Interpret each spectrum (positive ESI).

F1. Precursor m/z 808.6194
s (> 50 %): 808.6211 [C47H87NO7P+ (precursor)]
m (10–50 %): 361.2733 [C23H37O3+]; 389.3046 [C25H41O3+]; 392.2916 [C20H43NO4P+]; 420.3240; 643.5715; 732.5874 [C41H83NO7P+]; 752.5583 [C43H79NO7P+]
w (≤ 10 %): 184.0723; 313.2738 [C19H37O3+]; 341.3055 [C21H41O3+]; 417.3344 [C27H45O3+]; 484.2821 [C25H43NO6P+]; 591.5714 [C39H75O3+]; 603.5353; 611.5369 [C41H71O3+]; 638.5756; 667.6027 [C45H79O3+]
-> Likely the lipid PE O-42:5 (C47H86NO7P, [M+H]+). Estimated probability 0.74. RT = 8.0 min

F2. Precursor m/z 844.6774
s (> 50 %): 760.5890 [C42H83NO8P+]; 844.6811 [C48H95NO8P+ (precursor)]
m (10–50 %): 184.0733 [C5H15NO4P+]
w (≤ 10 %): 619.6017 [C41H79O3+]; 666.6439
-> C48H95NO8P+; most likely C48H94NO8P as [M+H]+. No structure assigned. Estimated probability 0.75. RT = 8.2 min

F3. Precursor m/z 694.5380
s (> 50 %): 579.5357; 667.5276 [C36H76O8P+]
m (10–50 %): 664.4534; 694.5380 [C37H77NO8P+ (precursor)]
w (≤ 10 %): 608.3878; 678.6541
-> Likely the lipid PA 34:0 (C37H73O8P, [M+NH4]+). Estimated probability 0.71. RT = 8.0 min

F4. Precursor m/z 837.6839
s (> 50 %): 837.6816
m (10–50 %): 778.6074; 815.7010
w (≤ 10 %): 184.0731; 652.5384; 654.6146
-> Tentative composition C47H95N2NaO6P+. RT = 8.2 min

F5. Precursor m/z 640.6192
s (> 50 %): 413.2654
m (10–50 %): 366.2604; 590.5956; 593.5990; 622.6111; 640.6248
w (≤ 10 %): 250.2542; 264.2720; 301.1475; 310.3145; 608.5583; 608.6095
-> Tentative composition C40H82NO4+. Some main peaks are unassigned, so the spectrum may be mixed. RT = 8.2 min

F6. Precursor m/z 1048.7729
s (> 50 %): 1048.7715 [C64H107NO8P+ (precursor)]
m (10–50 %): 184.0721 [C5H15NO4P+]
w (≤ 10 %): 124.9990; 738.5399 [C42H77NO7P+]; 948.7459; 1045.4266
-> Tentative composition C64H107NO8P+. Estimated probability 0.52. RT = 8.6 min

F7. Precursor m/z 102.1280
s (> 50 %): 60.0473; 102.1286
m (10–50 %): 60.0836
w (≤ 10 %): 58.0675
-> Tentative composition C6H16N+. RT = 8.0 min

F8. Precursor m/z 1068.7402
s (> 50 %): 1068.7380 [C64H104NNaO8P+ (precursor)]
m (10–50 %): 885.6728; 1009.6654 [C61H95NaO8P+]
w (≤ 10 %): 184.0728; 863.6899; 1046.7593; 1065.3293
-> C64H104NNaO8P+; most likely C64H104NO8P as [M+Na]+. No structure assigned. Estimated probability 0.77. RT = 8.3 min

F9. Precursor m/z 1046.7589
s (> 50 %): 1046.7545 [C64H105NO8P+ (precursor)]
m (10–50 %): 184.0719 [C9H12O4+•]
w (≤ 10 %): 124.9988 [C2H6O4P+]; 184.9599; 550.3249; 736.5226 [C42H75NO7P+]; 859.6580 [C52H92O7P+]; 946.7296; 983.6597; 1042.7283; 1043.4193
-> C64H105NO8P+; most likely C64H104NO8P as [M+H]+. No structure assigned. Estimated probability 0.78. RT = 8.2 min

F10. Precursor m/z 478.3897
s (> 50 %): 88.1126 [C5H14N+]
m (10–50 %): 130.1591 [C8H20N+]; 478.3921 [C29H52NO4+ (precursor)]
-> Tentative composition C29H52NO4+. This scan alone may not settle the call. Estimated probability 0.80. RT = 8.6 min

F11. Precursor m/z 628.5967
s (> 50 %): 262.2523 [C18H32N+]; 602.5870 [C40H76NO2+]
m (10–50 %): 620.5978; 628.6014 [C42H78NO2+ (precursor)]
w (≤ 10 %): 250.2523 [C17H32N+]; 280.2628 [C18H34NO+]; 363.2892; 584.5748 [C40H74NO+]
-> Tentatively the lipid Cer 42:3;O2 (C42H79NO3, [M+H-H2O]+). Estimated probability 0.67. RT = 8.1 min

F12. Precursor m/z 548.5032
s (> 50 %): 419.3525 [C27H47O3+]; 475.4156 [C31H55O3+]; 548.5042 [C35H66NO3+ (precursor)]
m (10–50 %): 149.0591 [C9H9O2+]; 167.0699 [C9H11O3+]; 478.3896; 531.4766 [C35H63O3+]
w (≤ 10 %): 107.0488 [C7H7O+]; 163.1111 [C11H15O+]; 205.1224; 219.1732
-> [M+NH4]+ of C35H62O3; probably Irganox 1076, CCCCCCCCCCCCCCCCCCOC(=O)CCc1cc(C(C)(C)C)c(O)c(C(C)(C)C)c1 or a near isomer. Likely class: Fatty Acyls. Estimated probability 0.77. RT = 8.1 min.
Structure candidates for C35H62O3 [M+NH4]+, most likely first: Irganox 1076, CCCCCCCCCCCCCCCCCCOC(=O)CCc1cc(C(C)(C)C)c(O)c(C(C)(C)C)c1: 77%; octadecyl 3-(2,3-ditert-butyl-4-hydroxyphenyl)propanoate, CCCCCCCCCCCCCCCCCCOC(=O)CCc1ccc(O)c(C(C)(C)C)c1C(C)(C)C: 3%; none of these: 20%

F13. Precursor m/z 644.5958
s (> 50 %): 644.5922 [C40H79NNaO3+ (precursor)]
m (10–50 %): 264.2681 [C18H34N+]; 604.6028; 630.6169
w (≤ 10 %): 252.2663; 282.2813; 516.5147 [C35H66NO+]; 534.5259 [C35H68NO2+]; 586.5898; 612.6073; 622.6115
-> Likely the lipid Cer 40:1;O2 (C40H79NO3, [M+Na]+). Estimated probability 0.88. RT = 8.4 min

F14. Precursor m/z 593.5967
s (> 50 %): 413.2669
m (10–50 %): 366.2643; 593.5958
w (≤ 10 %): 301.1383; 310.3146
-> C38H77N2O2+; most likely C38H76N2O2 as [M+H]+. No structure assigned. Some main peaks are unassigned, so the spectrum may be mixed. RT = 8.2 min

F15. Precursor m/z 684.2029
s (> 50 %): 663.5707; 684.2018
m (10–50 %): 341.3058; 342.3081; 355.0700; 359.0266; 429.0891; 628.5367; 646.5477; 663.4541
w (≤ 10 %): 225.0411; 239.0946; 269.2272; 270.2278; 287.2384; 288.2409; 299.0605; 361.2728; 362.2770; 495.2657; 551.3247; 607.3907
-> Likely siloxane background ion. This scan alone may not settle the call. Estimated probability 0.93. RT = 8.1 min

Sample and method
Organism: Mus musculus
Genotype: Abca1/Abcg1 double knockout, rod specific
Time: 1 year old
Material: retinal tissue
Study: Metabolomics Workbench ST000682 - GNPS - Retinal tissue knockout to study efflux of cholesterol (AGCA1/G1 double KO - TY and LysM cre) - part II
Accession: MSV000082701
